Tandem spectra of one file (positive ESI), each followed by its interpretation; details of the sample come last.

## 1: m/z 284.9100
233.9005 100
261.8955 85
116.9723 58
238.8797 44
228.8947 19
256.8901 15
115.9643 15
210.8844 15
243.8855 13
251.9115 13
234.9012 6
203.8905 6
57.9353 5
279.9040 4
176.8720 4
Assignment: Reads as inorganic or metal-containing ion. Estimated probability 0.80. Observed at 640 s.

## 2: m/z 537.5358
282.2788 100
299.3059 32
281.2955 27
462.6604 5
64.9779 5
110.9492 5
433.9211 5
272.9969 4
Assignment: Tentatively N-[2-(hexadecanoylamino)ethyl]hexadecanamide, CCCCCCCCCCCCCCCC(=O)NCCNC(=O)CCCCCCCCCCCCCCC or a related isomer (C34H68N2O2, [M+H]+). Estimated probability 0.54. Observed at 668 s.
Annotated peaks: m/z 299.3059 C18H39N2O+ | m/z 282.2788 C18H36NO+ | m/z 281.2955 C18H37N2+
Ranked candidates for C34H68N2O2 [M+H]+: N-[2-(hexadecanoylamino)ethyl]hexadecanamide, CCCCCCCCCCCCCCCC(=O)NCCNC(=O)CCCCCCCCCCCCCCC: 0.54 | 2-hexyl-N-[2-(2-hexyldecanoylamino)ethyl]decanamide, CCCCCCCCC(CCCCCC)C(=O)NCCNC(=O)C(CCCCCC)CCCCCCCC: 0.04 | none of these: 0.42

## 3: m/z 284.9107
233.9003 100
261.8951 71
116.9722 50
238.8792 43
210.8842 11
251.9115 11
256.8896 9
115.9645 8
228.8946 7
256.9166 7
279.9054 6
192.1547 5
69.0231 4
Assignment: Reads as inorganic or metal-containing ion. Estimated probability 0.80. Observed at 670 s.

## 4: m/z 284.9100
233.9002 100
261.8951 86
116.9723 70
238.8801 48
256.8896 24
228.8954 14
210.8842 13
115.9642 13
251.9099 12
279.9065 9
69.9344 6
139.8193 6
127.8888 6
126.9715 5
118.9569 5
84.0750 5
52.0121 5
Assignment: Reads as inorganic or metal-containing ion. Estimated probability 0.80. Observed at 700 s.

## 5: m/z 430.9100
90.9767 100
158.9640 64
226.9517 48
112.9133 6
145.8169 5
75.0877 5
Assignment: Reads as inorganic or metal-containing ion. Estimated probability 0.80. Observed at 702 s.

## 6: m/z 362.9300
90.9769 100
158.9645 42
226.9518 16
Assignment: Probably not a sample metabolite as such: salt cluster ion, C2H9O10SNa6+. Estimated probability 0.97. Observed at 702 s.

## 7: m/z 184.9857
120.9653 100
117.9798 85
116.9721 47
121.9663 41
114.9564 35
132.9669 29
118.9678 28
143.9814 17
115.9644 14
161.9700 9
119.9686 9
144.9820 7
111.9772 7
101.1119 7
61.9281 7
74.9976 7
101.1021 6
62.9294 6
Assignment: Reads as inorganic or metal-containing ion. Estimated probability 0.65. Observed at 703 s.

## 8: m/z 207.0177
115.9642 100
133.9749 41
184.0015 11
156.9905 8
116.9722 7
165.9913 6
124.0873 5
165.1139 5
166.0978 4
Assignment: No confident match or formula. Observed at 703 s.

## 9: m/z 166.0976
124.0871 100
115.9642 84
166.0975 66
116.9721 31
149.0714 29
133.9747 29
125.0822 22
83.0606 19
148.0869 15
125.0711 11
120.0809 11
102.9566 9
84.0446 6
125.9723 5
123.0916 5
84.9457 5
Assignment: Ion formula C8H12N3O+; adduct and structure open. A better scan would help confirm this. Observed at 704 s.

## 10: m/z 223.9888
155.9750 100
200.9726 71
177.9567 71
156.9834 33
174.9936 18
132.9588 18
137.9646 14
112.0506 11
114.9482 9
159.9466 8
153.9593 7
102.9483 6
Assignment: Reads as inorganic or metal-containing ion. Estimated probability 0.80. Observed at 705 s.

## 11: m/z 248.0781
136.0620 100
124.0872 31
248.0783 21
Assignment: Best ion formula, uncertain: C10H10N5O3+. A better scan would help confirm this. Estimated probability 0.70. Observed at 705 s.
Annotated peaks: m/z 248.0783 C10H10N5O3+ (precursor) | m/z 136.0620 C5H6N5+

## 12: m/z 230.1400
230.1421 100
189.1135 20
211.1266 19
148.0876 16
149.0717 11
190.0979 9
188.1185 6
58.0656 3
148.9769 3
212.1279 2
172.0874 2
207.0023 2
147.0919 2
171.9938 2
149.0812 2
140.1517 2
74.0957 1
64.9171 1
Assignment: By mass alone: 172.0874 C10H10N3+, 149.0812 C6H13O4+, 147.0919 C9H11N2+, 58.0656 C3H8N+. Observed at 706 s.

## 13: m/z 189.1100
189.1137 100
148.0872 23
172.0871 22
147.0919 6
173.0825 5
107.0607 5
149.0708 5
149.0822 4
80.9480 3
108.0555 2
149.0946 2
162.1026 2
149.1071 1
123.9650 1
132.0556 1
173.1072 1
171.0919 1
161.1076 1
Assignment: By mass alone: 108.0555 C5H6N3+, 107.0607 C6H7N2+. Observed at 706 s.

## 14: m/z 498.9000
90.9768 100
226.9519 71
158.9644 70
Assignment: Probably not a sample metabolite as such: salt cluster ion, C7H3O10F6Na6+. Estimated probability 0.96. Observed at 707 s.

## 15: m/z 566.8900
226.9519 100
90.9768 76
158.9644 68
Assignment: Reads as inorganic or metal-containing ion. Estimated probability 0.80. Observed at 707 s.

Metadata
Species: Mus musculus
MS platform: Q Exactive
Method: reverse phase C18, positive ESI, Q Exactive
Extract: methanol-water (1:1)
Project: ABX 3D Mouse Plates 1-16
